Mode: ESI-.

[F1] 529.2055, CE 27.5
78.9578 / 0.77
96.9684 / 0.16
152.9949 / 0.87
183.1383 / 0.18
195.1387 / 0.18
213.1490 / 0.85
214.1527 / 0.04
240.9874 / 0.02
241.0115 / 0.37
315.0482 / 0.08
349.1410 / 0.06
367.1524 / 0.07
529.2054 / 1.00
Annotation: Ion formula C21H38O13P-; adduct and structure open.

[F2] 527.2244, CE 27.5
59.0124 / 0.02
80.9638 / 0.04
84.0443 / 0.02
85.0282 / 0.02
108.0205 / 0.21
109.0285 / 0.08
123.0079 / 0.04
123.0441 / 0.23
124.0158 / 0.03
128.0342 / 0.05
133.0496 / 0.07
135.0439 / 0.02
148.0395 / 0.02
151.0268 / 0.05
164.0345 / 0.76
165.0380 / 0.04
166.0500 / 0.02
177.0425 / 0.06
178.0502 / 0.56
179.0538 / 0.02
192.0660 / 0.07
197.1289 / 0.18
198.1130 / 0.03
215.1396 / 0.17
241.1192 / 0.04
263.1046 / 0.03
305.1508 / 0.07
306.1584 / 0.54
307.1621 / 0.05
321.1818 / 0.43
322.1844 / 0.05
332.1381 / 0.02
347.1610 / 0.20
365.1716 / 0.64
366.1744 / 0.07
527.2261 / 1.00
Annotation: Neutral losses: C6H10O5 to 365.1716, C6H12O6 to 347.1610. Small ions: 108.0205 C4H2N3O-.

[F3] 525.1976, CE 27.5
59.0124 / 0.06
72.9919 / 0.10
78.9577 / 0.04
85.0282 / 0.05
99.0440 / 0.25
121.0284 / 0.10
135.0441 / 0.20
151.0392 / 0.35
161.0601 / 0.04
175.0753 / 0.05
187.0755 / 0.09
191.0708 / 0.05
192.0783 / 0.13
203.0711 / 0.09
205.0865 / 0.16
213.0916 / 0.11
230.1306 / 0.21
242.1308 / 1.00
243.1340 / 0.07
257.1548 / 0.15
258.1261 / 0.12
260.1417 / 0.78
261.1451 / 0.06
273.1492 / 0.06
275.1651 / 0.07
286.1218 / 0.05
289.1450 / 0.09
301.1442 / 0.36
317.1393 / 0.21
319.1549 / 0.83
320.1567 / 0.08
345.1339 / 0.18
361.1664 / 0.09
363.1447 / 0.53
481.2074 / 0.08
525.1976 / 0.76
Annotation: Ion formula C25H33O12-; adduct and structure open.

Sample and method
Species named by the depositors: Cucurbita moschata
MS platform: Q Exactive
Dataset: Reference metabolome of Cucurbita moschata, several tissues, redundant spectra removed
